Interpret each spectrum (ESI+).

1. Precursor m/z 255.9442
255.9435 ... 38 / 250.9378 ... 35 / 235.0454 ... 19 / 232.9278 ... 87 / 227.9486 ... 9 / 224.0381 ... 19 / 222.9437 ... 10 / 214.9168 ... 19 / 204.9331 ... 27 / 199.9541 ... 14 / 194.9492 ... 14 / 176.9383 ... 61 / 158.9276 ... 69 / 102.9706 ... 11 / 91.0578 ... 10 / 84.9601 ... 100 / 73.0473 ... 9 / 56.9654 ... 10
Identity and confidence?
Likely inorganic or metal-containing ion. Estimated probability 0.80. Observed at 6.9 min.

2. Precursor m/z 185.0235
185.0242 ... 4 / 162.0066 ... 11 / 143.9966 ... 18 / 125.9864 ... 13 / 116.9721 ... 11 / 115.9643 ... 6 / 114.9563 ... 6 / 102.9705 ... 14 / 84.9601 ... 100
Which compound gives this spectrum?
Likely calcium adduct ion: CaC5H9N2O3+. Estimated probability 0.93. Observed at 7.0 min.

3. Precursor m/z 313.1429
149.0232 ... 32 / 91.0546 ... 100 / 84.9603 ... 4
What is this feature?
Fragment formulas: 149.0232 C8H5O3+, 91.0546 C7H7+. Likely Benzyl butyl phthalate, CCCCOC(=O)c1ccccc1C(=O)OCc1ccccc1 or a close isomer (C19H20O4, [M+H]+). Likely class: Benzene and substituted derivatives. Estimated probability 0.85. Observed at 7.0 min.
Possible structures for C19H20O4 [M+H]+ (probability): 0.85 Benzyl butyl phthalate, CCCCOC(=O)c1ccccc1C(=O)OCc1ccccc1 | 0.15 not listed

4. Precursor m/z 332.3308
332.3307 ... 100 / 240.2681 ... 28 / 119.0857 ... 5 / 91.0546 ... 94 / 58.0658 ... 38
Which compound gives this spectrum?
Main product ions: 91.0546 C7H7+, 58.0658 C3H8N+. Likely Benzyl-dimethyl-tetradecylammonium, CCCCCCCCCCCCCC[N+](C)(C)Cc1ccccc1 or a close isomer (C23H42N, [M]+). Likely class: Benzene and substituted derivatives. Estimated probability 0.80. Observed at 7.0 min.
Possible structures for C23H42N [M]+ (probability): 0.80 Benzyl-dimethyl-tetradecylammonium, CCCCCCCCCCCCCC[N+](C)(C)Cc1ccccc1 | 0.20 not listed

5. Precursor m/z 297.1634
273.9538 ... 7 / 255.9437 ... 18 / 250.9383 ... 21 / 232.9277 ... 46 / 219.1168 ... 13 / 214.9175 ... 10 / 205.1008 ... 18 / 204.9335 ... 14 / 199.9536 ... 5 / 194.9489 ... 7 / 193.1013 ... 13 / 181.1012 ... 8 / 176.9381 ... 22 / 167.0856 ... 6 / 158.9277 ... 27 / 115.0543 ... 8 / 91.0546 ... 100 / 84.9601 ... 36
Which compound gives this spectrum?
Composition C23H21+; not identified further. A better scan would help confirm this. Some main peaks are unassigned, so the spectrum may be mixed. Observed at 6.9 min.

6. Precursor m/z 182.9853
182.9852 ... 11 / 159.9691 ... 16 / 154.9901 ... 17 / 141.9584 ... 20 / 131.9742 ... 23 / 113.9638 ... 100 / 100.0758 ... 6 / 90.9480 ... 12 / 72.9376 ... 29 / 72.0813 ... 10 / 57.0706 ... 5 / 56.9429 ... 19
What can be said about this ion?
Likely inorganic or metal-containing ion. Estimated probability 0.80. Observed at 6.9 min.

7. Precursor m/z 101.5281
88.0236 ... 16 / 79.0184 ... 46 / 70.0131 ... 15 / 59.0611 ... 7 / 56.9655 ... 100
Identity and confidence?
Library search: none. Formula: undetermined. Observed at 6.8 min.

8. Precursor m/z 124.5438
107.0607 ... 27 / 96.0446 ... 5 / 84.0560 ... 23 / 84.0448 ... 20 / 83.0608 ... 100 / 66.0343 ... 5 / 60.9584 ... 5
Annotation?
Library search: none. Formula: undetermined. Observed at 6.7 min.

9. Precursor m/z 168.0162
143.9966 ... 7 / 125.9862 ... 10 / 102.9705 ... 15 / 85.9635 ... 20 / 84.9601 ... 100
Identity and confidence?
Likely inorganic or metal-containing ion. Estimated probability 0.80. Observed at 7.0 min.

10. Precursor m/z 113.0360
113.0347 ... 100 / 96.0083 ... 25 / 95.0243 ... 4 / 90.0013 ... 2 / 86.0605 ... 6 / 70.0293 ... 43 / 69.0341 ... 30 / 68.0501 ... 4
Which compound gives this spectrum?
Fragment formulas: 96.0083 C4H2NO2+, 70.0293 C3H4NO+. Tentatively Uracil, O=c1cc[nH]c(=O)[nH]1 (C4H4N2O2, [M+H]+). Estimated probability 0.52. Observed at 7.0 min.
Possible structures for C4H4N2O2 [M+H]+ (probability): 0.52 Uracil, O=c1cc[nH]c(=O)[nH]1 | 0.48 not listed

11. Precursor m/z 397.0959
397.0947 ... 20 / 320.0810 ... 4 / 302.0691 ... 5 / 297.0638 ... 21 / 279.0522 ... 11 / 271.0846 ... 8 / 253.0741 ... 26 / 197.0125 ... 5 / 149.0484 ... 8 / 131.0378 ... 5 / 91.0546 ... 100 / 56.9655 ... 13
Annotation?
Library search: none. Ranked ion formulas (unconfirmed): C20H18N2O5P+ (score 0.14, explains 85%). Small ions: 91.0546 C7H7+. Often a marker: 91.0546 (benzyl or tropylium); isomers are possible. Observed at 6.8 min.

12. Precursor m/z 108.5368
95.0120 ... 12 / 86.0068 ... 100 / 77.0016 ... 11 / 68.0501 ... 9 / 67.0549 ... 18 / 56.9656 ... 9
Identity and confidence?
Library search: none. Formula: undetermined. Observed at 6.7 min.

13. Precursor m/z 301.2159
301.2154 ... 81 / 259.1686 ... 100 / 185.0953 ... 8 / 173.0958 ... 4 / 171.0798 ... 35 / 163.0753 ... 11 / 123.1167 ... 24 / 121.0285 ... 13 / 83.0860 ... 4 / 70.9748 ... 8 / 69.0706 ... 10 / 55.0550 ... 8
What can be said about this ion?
Peaks explained: 259.1686 C17H23O2+, 171.0798 C12H11O+, 163.0753 C10H11O2+, 123.1167 C9H15+, 121.0285 C7H5O2+, 69.0706 C5H9+. [M+H]+ of C20H28O2; a weak lead is Sugiol, CC(C)c1cc2c(cc1O)C1(C)CCCC(C)(C)C1CC2=O or something close to it. Likely class: Prenol lipids. Estimated probability 0.64. Observed at 7.0 min.
Possible structures for C20H28O2 [M+H]+ (probability): 0.23 Sugiol, CC(C)c1cc2c(cc1O)C1(C)CCCC(C)(C)C1CC2=O | 0.10 CC(C)c1cc2c(cc1O)C(=O)CC1C(C)(C)CCCC21C | 0.07 CC(C)c1c(O)ccc2c1CC(=O)C1C(C)(C)CCCC21C | 0.60 not listed

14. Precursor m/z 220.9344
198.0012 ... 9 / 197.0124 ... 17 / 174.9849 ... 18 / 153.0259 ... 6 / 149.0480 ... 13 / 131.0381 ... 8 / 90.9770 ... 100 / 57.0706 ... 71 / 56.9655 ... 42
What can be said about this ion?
Likely inorganic or metal-containing ion. A better scan would help confirm this. Estimated probability 0.78. Observed at 6.9 min.

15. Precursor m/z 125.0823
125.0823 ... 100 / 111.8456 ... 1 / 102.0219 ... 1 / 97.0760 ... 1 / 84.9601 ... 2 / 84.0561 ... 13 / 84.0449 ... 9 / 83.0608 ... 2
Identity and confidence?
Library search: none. Formula: undetermined. Small ions: 97.0760 C5H9N2+, 84.0449 C4H6NO+, 83.0608 C4H7N2+. Often a marker: 84.0449 (glutamate or glutamine fragment); isomers are possible. Observed at 6.9 min.

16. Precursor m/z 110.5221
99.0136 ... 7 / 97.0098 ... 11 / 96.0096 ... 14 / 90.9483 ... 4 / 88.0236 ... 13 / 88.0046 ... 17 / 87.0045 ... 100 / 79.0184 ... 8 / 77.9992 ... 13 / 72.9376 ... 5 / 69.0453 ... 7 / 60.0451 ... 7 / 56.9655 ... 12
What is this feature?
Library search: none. Formula: undetermined. Observed at 6.7 min.

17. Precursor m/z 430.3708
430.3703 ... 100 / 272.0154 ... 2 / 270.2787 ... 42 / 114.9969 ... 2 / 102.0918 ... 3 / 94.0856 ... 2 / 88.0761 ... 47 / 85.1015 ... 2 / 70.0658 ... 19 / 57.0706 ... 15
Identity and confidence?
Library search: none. Ranked ion formulas (unconfirmed): C25H52NO2S+ (score 0.08, explains 85%). Small ions: 102.0918 C5H12NO+, 88.0761 C4H10NO+, 85.1015 C6H13+, 70.0658 C4H8N+, 57.0706 C4H9+. Often a marker: 70.0658 (proline immonium); isomers are possible. Observed at 6.9 min.

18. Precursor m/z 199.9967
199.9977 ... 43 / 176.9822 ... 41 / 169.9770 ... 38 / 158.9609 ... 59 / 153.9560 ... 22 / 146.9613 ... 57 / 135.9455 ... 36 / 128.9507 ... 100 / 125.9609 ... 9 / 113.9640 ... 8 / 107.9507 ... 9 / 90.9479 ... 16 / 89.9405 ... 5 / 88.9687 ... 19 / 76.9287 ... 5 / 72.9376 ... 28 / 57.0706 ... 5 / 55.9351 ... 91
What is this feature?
Likely inorganic or metal-containing ion. Estimated probability 0.80. Observed at 6.9 min.

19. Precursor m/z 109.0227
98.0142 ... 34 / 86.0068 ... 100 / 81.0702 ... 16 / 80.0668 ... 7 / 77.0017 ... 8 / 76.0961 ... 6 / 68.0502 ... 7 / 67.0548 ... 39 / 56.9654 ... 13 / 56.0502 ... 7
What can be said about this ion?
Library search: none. Formula: undetermined. Observed at 6.9 min.

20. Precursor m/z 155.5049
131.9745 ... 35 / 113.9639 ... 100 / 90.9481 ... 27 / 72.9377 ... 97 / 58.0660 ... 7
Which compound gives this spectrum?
Likely inorganic or metal-containing ion. Estimated probability 0.80. Observed at 6.8 min.

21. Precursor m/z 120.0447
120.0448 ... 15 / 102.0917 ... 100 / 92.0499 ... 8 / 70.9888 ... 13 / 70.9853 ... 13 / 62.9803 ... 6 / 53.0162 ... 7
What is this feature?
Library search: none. Formula: undetermined. Small ions: 92.0499 C6H6N+. Observed at 6.7 min.

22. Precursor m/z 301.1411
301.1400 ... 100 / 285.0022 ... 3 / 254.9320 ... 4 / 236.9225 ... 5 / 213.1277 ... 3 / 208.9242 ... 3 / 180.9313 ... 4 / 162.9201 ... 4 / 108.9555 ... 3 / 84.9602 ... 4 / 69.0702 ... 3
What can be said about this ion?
Ion formula probably C16H22NaO4+. A better scan would help confirm this. Observed at 6.8 min.

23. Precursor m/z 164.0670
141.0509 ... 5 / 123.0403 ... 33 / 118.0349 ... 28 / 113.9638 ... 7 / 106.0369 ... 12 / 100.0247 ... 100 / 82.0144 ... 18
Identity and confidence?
Likely magnesium adduct ion: MgC6H10N3O+. Estimated probability 0.56. Observed at 7.0 min.

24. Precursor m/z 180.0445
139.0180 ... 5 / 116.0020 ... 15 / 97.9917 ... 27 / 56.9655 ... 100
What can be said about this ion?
Likely calcium adduct ion: CaC6H10N3O+. Estimated probability 0.90. Observed at 6.9 min.

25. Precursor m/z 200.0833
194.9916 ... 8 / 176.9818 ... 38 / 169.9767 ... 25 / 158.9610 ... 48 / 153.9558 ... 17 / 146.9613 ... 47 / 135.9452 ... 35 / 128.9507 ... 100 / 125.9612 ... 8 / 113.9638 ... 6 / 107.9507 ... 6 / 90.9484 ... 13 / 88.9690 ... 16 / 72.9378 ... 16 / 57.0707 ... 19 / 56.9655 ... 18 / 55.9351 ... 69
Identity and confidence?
Likely inorganic or metal-containing ion. Estimated probability 0.80. Observed at 6.8 min.

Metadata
Mass spectrometer: Q Exactive Plus
Method: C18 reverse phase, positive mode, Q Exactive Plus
State: OK
Setting: city: Norman
Material: backyard soil
Extract: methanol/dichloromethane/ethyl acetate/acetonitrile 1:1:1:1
Study: Universtiy of Oklahoma USA soils 2019
